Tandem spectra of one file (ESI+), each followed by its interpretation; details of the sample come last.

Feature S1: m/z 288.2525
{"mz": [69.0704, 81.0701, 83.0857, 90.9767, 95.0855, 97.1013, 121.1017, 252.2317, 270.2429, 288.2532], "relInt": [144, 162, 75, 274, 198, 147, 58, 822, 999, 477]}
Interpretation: A weak lead: SPB 16:1;O3, C16H33NO3, [M+H]+. RT 248 s.
Annotated peaks: 69.0704 = C5H9+ | 81.0701 = C6H9+ | 83.0857 = C6H11+ | 95.0855 = C7H11+ | 97.1013 = C7H13+ | 121.1017 = C9H13+ | 252.2317 = C16H30NO+ (2 H2O lost) | 270.2429 = C16H32NO2+ (H2O lost) | 288.2532 = C16H34NO3+ precursor

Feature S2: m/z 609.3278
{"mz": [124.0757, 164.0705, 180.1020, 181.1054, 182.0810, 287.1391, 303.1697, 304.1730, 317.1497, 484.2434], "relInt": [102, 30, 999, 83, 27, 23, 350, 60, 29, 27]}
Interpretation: Tentative composition C33H45N4O7+. RT 247 s.
Annotated peaks: 124.0757 = C7H10NO+ | 180.1020 = C10H14NO2+ | 303.1697 = C17H23N2O3+

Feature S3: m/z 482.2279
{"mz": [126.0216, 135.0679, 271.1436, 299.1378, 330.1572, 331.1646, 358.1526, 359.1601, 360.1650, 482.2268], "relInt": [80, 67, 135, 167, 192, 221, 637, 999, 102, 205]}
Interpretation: Ion C26H32N3O6+, likely [M+H]+ of C26H31N3O6; structure open. RT 244 s.
Annotated peaks: 271.1436 = C16H19N2O2+ | 299.1378 = C14H21NO6+• | 330.1572 = C18H22N2O4+• | 331.1646 = C18H23N2O4+ | 358.1526 = C19H22N2O5+• | 359.1601 = C19H23N2O5+ | 482.2268 = C26H32N3O6+ precursor

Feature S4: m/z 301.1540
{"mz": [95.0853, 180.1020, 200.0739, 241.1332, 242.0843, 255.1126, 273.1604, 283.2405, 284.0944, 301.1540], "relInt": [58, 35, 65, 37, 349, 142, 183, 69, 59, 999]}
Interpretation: Mass differences fit CO to 273.1604, C2H6O to 255.1126, C2H4O2 to 241.1332. Low-mass fragments fit 95.0853 C7H11+. RT 245 s.

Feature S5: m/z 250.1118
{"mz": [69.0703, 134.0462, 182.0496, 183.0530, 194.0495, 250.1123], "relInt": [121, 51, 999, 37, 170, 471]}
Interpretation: [M+H]+ of C11H15N5S; best candidate, uncertain: N-(3-methylbut-2-enyl)-2-methylsulfanyl-7H-purin-6-amine, CSc1nc(NCC=C(C)C)c2[nH]cnc2n1. RT 250 s.
Ranked candidates for C11H15N5S [M+H]+: N-(3-methylbut-2-enyl)-2-methylsulfanyl-7H-purin-6-amine, CSc1nc(NCC=C(C)C)c2[nH]cnc2n1: 0.62 | something else: 0.38
Annotated peaks: 69.0703 = C5H9+ | 134.0462 = C5H4N5+ | 182.0496 = C6H8N5S+ (C5H8 lost) | 194.0495 = C7H8N5S+ (C4H8 lost) | 250.1123 = C11H16N5S+ precursor

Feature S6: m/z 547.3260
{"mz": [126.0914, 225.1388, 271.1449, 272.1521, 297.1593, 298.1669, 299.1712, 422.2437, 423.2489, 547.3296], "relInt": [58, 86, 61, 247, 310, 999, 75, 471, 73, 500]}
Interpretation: Low-mass fragments fit 126.0914 C7H12NO+. RT 244 s.

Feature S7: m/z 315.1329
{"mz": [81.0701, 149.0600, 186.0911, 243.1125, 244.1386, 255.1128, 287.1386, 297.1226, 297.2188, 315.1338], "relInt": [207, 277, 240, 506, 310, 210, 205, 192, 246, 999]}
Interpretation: Tentative composition C17H19N2O4+. This scan alone may not settle the call. RT 243 s.
Annotated peaks: 81.0701 = C6H9+ | 149.0600 = C9H9O2+ | 186.0911 = C12H12NO+ | 243.1125 = C14H15N2O2+ (C3H4O2 lost) | 255.1128 = C15H15N2O2+ (C2H4O2 lost) | 287.1386 = C16H19N2O3+ (CO lost) | 297.1226 = C17H17N2O3+ (H2O lost) | 315.1338 = C17H19N2O4+ precursor

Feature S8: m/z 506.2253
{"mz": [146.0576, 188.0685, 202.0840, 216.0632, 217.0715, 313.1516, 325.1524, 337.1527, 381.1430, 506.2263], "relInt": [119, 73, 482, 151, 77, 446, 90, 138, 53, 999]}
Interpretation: Ion C26H33N3NaO6+, likely [M+Na]+ of C26H33N3O6; structure open. RT 248 s.
Annotated peaks: 146.0576 = C7H9NNaO+ | 188.0685 = C9H11NNaO2+ | 202.0840 = C10H13NNaO2+ | 216.0632 = C10H11NNaO3+ | 217.0715 = C9H13O6+ | 313.1516 = C16H22N2NaO3+ | 325.1524 = C17H22N2NaO3+ | 337.1527 = C18H22N2NaO3+ | 381.1430 = C19H22N2NaO5+ | 506.2263 = C26H33N3NaO6+ precursor

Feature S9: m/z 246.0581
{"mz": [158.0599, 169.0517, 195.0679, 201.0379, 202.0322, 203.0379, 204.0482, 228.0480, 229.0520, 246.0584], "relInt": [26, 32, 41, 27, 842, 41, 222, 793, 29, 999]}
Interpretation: Ion C13H12NO2S+, likely [M+H]+ of C13H11NO2S; structure open. RT 250 s.
Annotated peaks: 202.0322 = C11H8NOS+ (C2H4O lost) | 204.0482 = C11H10NOS+ (C2H2O lost) | 228.0480 = C13H10NOS+ (H2O lost) | 246.0584 = C13H12NO2S+ precursor

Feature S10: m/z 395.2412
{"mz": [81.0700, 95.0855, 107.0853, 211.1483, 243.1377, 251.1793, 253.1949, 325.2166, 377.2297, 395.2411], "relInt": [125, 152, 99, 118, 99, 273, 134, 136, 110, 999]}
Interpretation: Low-mass fragments fit 107.0853 C8H11+, 95.0855 C7H11+, 81.0700 C6H9+. RT 248 s.

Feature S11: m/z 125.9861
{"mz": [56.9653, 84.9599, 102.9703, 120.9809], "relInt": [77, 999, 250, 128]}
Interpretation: Likely calcium adduct ion: CaC3H4NO2+. RT 248 s.

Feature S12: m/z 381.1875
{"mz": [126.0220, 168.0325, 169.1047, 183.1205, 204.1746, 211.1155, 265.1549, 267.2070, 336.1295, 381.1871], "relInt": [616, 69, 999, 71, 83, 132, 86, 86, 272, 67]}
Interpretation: Tentative formulas, best first: C16H33N2O4S2+ 0.21. Mass differences fit C2H7N to 336.1295. RT 251 s.

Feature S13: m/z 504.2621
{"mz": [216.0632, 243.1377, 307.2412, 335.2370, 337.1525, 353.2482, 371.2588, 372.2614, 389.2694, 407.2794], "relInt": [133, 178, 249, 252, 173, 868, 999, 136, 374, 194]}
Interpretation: Ion C24H42NO8S+, likely [M+NH4]+ of C24H38O8S; structure open. RT 244 s.

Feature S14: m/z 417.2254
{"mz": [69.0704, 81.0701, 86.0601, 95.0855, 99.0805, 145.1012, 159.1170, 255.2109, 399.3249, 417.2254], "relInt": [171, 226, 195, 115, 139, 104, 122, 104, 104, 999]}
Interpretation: Ion C22H34NaO6+, likely [M+Na]+ of C22H34O6; structure open. RT 250 s.
Annotated peaks: 69.0704 = C5H9+ | 81.0701 = C6H9+ | 95.0855 = C7H11+ | 99.0805 = C6H11O+ | 145.1012 = C11H13+ | 159.1170 = C12H15+ | 255.2109 = C19H27+ | 417.2254 = C22H34NaO6+ precursor

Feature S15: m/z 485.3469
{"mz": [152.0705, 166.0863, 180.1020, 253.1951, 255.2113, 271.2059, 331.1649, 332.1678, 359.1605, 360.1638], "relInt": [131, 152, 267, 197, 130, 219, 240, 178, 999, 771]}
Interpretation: Tentative composition C27H49O7+. The call may need more than this one scan. Some main peaks are unassigned, so the spectrum may be mixed. RT 247 s.
